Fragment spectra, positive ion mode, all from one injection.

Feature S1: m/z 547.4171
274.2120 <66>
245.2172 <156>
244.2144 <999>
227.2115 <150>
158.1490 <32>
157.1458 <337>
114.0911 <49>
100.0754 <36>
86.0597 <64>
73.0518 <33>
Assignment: Best ion formula, uncertain: C26H55N6O6+. Retention 8.7 min.
Ranked candidates for C13H27N3O3 [2M+H]+: Fragin, CCCCCCCC(=O)NCC(C(C)C)[N+]([O-])=NO (0.30); none of these (0.70)
Peak formulas, by exact mass: 274.2120 C13H28N3O3+; 227.2115 C13H27N2O+; 114.0911 C6H12NO+; 86.0597 C4H8NO+

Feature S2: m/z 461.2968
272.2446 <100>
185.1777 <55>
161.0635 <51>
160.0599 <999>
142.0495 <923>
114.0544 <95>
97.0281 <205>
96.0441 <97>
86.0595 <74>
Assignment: Small ions: 142.0495 C6H8NO3+, 114.0544 C5H8NO2+, 97.0281 C5H5O2+, 96.0441 C5H6NO+, 86.0595 C4H8NO+. Retention 8.4 min.

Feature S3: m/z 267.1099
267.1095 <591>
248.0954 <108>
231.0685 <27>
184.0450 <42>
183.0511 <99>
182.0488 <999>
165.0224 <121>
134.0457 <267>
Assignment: [M+H]+ of C11H15N5OS; best candidate, uncertain: CSc1nc(NCC=C(C)CO)c2[nH]cnc2n1. Class: Imidazopyrimidines. The selected precursor is its M+1 isotope peak. Retention 4.2 min.

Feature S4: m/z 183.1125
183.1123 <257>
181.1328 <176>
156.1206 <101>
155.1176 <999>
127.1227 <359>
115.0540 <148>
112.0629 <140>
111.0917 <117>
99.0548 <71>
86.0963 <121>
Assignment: Ion C9H15N2O2+, likely [M+H]+ of C9H14N2O2; structure open. Retention 3.1 min.
Ranked candidates for C9H14N2O2 [M+H]+: Cyclo(dehydroala-Leu), C=C1NC(=O)C(CC(C)C)NC1=O (0.25); Brevibactin B, CC=C1NC(=O)C(C(C)C)NC1=O (0.04); none of these (0.71)
Peak formulas, by exact mass: 183.1123 C9H15N2O2+ (precursor); 155.1176 C8H15N2O+; 127.1227 C7H15N2+; 111.0917 C6H11N2+; 99.0548 C4H7N2O+; 86.0963 C5H12N+

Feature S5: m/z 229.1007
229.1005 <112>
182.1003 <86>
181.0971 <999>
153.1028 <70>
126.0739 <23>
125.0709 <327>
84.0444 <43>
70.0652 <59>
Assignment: [M+H]+ of C10H16N2O2S; a weak lead is cyclo(methionylpropyl), CSCCC1NC(=O)C2CCCN2C1=O or something close to it. Retention 2.2 min.
Ranked candidates for C10H16N2O2S [M+H]+: cyclo(methionylpropyl), CSCCC1NC(=O)C2CCCN2C1=O (0.60); none of these (0.40)
Peak formulas, by exact mass: 229.1005 C10H17N2O2S+ (precursor); 181.0971 C9H13N2O2+; 153.1028 C8H13N2O+; 125.0709 C6H9N2O+; 84.0444 C4H6NO+; 70.0652 C4H8N+

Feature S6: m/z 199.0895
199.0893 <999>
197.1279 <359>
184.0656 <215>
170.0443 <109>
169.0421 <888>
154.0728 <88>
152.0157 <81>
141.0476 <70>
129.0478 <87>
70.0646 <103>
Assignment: Ion C9H15N2OS+, likely [M+H]+ of C9H14N2OS; structure open. Retention 7.2 min.
Peak formulas, by exact mass: 199.0893 C9H15N2OS+ (precursor); 184.0656 C8H12N2OS+•; 169.0421 C7H9N2OS+; 141.0476 C6H9N2S+; 129.0478 C5H9N2S+; 70.0646 C4H8N+

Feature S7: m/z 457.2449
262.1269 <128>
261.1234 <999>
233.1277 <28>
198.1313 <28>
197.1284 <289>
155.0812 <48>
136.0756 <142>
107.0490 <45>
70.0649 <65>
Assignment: [M+H]+ of C24H32N4O5; a weak lead is Mabetailiamide, CC(C)C1NC(=O)C2CCCN2C(=O)C(Cc2ccc(O)cc2)NC(=O)C2CCCN2C1=O or something close to it. Class: Carboxylic acids and derivatives. Retention 1.9 min.
Ranked candidates for C24H32N4O5 [M+H]+: Mabetailiamide, CC(C)C1NC(=O)C2CCCN2C(=O)C(Cc2ccc(O)cc2)NC(=O)C2CCCN2C1=O (0.60); none of these (0.40)
Peak formulas, by exact mass: 261.1234 C14H17N2O3+; 197.1284 C10H17N2O2+; 155.0812 C7H11N2O2+; 136.0756 C8H10NO+; 107.0490 C7H7O+; 70.0649 C4H8N+

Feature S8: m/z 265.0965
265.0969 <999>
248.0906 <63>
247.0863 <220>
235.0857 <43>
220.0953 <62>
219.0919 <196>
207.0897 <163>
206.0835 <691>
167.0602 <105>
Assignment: Likely Perlolyrine, OCc1ccc(-c2nccc3c2[nH]c2ccccc23)o1 (C16H12N2O2, [M+H]+). Retention 4.8 min.
Ranked candidates for C16H12N2O2 [M+H]+: Perlolyrine, OCc1ccc(-c2nccc3c2[nH]c2ccccc23)o1 (0.74); none of these (0.26)
Peak formulas, by exact mass: 265.0969 C16H13N2O2+ (precursor); 247.0863 C16H11N2O+; 235.0857 C15H11N2O+; 219.0919 C15H11N2+; 206.0835 C14H10N2+•; 167.0602 C11H7N2+ (piece *c1nccc2c1[nH]c1ccccc12)

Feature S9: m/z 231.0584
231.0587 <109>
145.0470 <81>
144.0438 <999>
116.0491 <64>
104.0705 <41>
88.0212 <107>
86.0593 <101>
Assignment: [M+H]+ of C12H10N2OS; best candidate, uncertain: 3-(4,5-dihydro-1,3-thiazole-2-carbonyl)-1H-indole, O=C(C1=NCCS1)c1c[nH]c2ccccc12. Class: Indoles and derivatives. Retention 6.8 min.
Ranked candidates for C12H10N2OS [M+H]+: 3-(4,5-dihydro-1,3-thiazole-2-carbonyl)-1H-indole, O=C(C1=NCCS1)c1c[nH]c2ccccc12 (0.56); none of these (0.44)
Peak formulas, by exact mass: 231.0587 C12H11N2OS+ (precursor); 144.0438 C9H6NO+; 116.0491 C8H6N+; 88.0212 C3H6NS+

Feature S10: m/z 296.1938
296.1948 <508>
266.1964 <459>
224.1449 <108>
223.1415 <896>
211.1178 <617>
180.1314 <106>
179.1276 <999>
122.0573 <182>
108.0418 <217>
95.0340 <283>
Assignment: Likely Fragin, CCCCCCCC(=O)NCC(C(C)C)[N+]([O-])=NO (C13H27N3O3, [M+Na]+). This ion alone may not settle the call. Retention 8.9 min.
Peak formulas, by exact mass: 296.1948 C13H27N3NaO3+ (precursor); 223.1415 C10H20N2NaO2+; 122.0573 C5H9NNaO+; 108.0418 C4H7NNaO+

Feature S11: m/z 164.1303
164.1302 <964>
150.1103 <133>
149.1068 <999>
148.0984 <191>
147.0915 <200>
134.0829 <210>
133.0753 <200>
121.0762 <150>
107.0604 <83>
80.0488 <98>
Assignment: Small ions: 149.1068 C9H13N2+, 121.0762 C7H9N2+, 107.0604 C6H7N2+. Retention 5.2 min.

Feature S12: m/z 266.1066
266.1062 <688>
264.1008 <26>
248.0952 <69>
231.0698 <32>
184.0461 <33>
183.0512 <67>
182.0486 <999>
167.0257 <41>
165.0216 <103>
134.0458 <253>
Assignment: Likely CSc1nc(NCC=C(C)CO)c2[nH]cnc2n1 (C11H15N5OS, [M+H]+). Class: Imidazopyrimidines. Retention 4.3 min.
Ranked candidates for C11H15N5OS [M+H]+: CSc1nc(NCC=C(C)CO)c2[nH]cnc2n1 (0.73); none of these (0.27)
Peak formulas, by exact mass: 248.0952 C11H14N5S+; 182.0486 C6H8N5S+ (piece *Nc1nc(SC)nc2nc[nH]c12); 165.0216 C6H5N4S+ (piece *c1nc(SC)nc2nc[nH]c12); 134.0458 C5H4N5+

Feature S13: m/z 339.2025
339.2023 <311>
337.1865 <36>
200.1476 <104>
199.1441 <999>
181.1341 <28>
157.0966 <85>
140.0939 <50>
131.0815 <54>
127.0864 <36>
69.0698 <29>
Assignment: Ranked ion formulas (unconfirmed): C16H27N4O4+ 0.56. The first would be C16H26N4O4 as [M+H]+. If C16H27N4O4+: assigned ions: 199.1441 C10H19N2O2+, 157.0966 C7H13N2O2+, 131.0815 C5H11N2O2+. Retention 3.4 min.

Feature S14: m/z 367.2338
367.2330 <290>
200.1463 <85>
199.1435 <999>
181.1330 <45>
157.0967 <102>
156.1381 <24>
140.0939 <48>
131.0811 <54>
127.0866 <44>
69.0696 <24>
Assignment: Small ions: 157.0967 C7H13N2O2+, 131.0811 C5H11N2O2+. Ranked ion formulas (unconfirmed): C18H31N4O4+ 0.45. Retention 4.6 min.

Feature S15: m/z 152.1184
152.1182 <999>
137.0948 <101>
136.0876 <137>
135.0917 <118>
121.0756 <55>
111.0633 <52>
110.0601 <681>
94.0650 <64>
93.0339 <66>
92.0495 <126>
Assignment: Ion C8H14N3+, likely [M+H]+ of C8H13N3; structure open. Retention 1.7 min.

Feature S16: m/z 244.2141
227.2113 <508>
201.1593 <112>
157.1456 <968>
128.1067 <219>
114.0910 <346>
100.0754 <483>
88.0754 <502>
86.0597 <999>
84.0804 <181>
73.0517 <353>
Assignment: Unknown. Retention 8.7 min.

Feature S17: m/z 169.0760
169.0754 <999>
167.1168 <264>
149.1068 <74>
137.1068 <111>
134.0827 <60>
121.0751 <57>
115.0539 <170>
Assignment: Composition C11H9N2+; not identified further. Retention 3.1 min.

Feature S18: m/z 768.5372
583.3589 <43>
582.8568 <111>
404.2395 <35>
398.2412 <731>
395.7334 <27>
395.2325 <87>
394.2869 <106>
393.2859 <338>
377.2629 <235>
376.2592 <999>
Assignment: Ion C42H70N7O6+, likely [2M+NH4]+ of C21H33N3O3; structure open. This ion alone may not settle the call. Retention 9.1 min.
Peak formulas, by exact mass: 583.3589 C31H47N6O5+; 395.2325 C24H31N2O3+; 393.2859 C21H37N4O3+; 376.2592 C21H34N3O3+

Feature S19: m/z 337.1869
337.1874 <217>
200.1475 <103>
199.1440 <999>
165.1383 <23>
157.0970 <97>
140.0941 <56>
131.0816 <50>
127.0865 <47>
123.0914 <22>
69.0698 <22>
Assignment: Small ions: 157.0970 C7H13N2O2+. Ranked ion formulas (unconfirmed): C16H25N4O4+ 0.42. Retention 3.8 min.

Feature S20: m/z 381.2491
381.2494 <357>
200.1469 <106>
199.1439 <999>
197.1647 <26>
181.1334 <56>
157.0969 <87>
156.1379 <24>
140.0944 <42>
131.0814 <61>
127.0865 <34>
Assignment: Best ion formula, uncertain: C19H33N4O4+. Retention 5.6 min.
Peak formulas, by exact mass: 381.2494 C19H33N4O4+ (precursor); 199.1439 C10H19N2O2+; 181.1334 C10H17N2O+; 157.0969 C7H13N2O2+; 131.0814 C5H11N2O2+

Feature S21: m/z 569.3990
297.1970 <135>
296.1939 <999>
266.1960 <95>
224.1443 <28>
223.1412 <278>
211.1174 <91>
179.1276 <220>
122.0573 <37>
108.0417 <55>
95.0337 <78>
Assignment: Best ion formula, uncertain: C26H54N6NaO6+. Retention 8.7 min.
Peak formulas, by exact mass: 296.1939 C13H27N3NaO3+; 223.1412 C10H20N2NaO2+; 179.1276 C8H19O4+; 108.0417 C4H7NNaO+; 95.0337 C2H7O4+

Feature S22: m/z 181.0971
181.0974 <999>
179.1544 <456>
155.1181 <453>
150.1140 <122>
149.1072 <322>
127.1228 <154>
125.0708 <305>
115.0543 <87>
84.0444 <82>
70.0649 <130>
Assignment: Composition C9H13N2O2+; not identified further. Retention 2.8 min.

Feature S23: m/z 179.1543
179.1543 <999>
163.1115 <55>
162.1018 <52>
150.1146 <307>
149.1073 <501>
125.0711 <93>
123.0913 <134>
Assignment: Ion C11H19N2+, likely [M+H]+ of C11H18N2; structure open. Retention 2.8 min.
Ranked candidates for C11H18N2 [M+H]+: 2-butan-2-yl-3,5,6-trimethylpyrazine, CCC(C)c1nc(C)c(C)nc1C (0.45); CCC(C)c1cnc(C(C)C)cn1 (0.10); CCCc1nc(C)c(CC)nc1C (in silico) (0.04); none of these (0.41)
Peak formulas, by exact mass: 179.1543 C11H19N2+ (precursor); 150.1146 C9H14N2+•; 149.1073 C9H13N2+; 123.0913 C7H11N2+

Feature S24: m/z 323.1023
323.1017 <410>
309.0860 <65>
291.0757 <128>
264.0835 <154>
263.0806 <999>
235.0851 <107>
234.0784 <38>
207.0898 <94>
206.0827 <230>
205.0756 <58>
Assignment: [M+H]+ of C18H14N2O4; a weak lead is COC(=O)c1cc2c([nH]c3ccccc32)c(-c2ccc(CO)o2)n1 or something close to it. Retention 7.7 min.
Ranked candidates for C18H14N2O4 [M+H]+: COC(=O)c1cc2c([nH]c3ccccc32)c(-c2ccc(CO)o2)n1 (0.39); none of these (0.61)
Peak formulas, by exact mass: 323.1017 C18H15N2O4+ (precursor); 309.0860 C17H13N2O4+; 291.0757 C17H11N2O3+; 263.0806 C16H11N2O2+; 235.0851 C15H11N2O+; 206.0827 C14H10N2+•; 205.0756 C14H9N2+

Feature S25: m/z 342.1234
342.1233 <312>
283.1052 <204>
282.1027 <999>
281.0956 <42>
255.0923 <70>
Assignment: [M+H]+ of C21H15N3O2; a weak lead is COC(=O)c1cc2c([nH]c3ccccc32)c(-c2c[nH]c3ccccc23)n1 or something close to it. Retention 8.0 min.
Ranked candidates for C21H15N3O2 [M+H]+: COC(=O)c1cc2c([nH]c3ccccc32)c(-c2c[nH]c3ccccc23)n1 (0.27); COC(=O)c1cc2c([nH]c3ccccc32)c(-c2cc3ccccc3[nH]2)n1 (0.17); none of these (0.56)
Peak formulas, by exact mass: 342.1233 C21H16N3O2+ (precursor); 282.1027 C19H12N3+

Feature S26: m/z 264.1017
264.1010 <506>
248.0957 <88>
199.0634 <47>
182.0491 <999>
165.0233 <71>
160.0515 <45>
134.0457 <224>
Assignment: Best ion formula, uncertain: C17H14NO2+. A better scan would help confirm this. Much of the strong signal is not assigned to this ion. Retention 4.2 min.

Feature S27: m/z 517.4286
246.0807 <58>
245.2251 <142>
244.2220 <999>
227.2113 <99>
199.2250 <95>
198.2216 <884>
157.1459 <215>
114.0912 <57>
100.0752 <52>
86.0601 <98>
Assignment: Small ions: 114.0912 C6H12NO+, 86.0601 C4H8NO+. Retention 8.8 min.

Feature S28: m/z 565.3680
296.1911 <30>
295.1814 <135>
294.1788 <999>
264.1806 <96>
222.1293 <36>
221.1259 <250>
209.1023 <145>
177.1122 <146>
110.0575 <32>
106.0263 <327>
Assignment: Best ion formula, uncertain: C26H50N6NaO6+. Retention 8.6 min.
Peak formulas, by exact mass: 294.1788 C13H25N3NaO3+; 221.1259 C10H18N2NaO2+; 106.0263 C4H5NNaO+

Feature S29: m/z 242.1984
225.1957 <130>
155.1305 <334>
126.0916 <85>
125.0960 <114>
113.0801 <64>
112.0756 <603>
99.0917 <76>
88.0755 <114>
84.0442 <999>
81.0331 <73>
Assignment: Small ions: 99.0917 C5H11N2+. Retention 8.6 min.

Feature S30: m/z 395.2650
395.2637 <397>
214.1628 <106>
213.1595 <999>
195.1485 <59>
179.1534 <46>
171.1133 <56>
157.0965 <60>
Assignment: Ranked ion formulas (unconfirmed): C20H35N4O4+ 0.43. Retention 6.1 min.

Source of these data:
Source: Burkholderia
Mass spectrometer: impact
Preparation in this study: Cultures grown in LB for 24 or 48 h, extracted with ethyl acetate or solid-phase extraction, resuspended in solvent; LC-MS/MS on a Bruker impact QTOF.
Time: 48 h
Medium: LB
Extract: ethyl acetate
Strain: Burkholderia cenocepacia K56-2
Project: Burkholderia trimethoprim LB
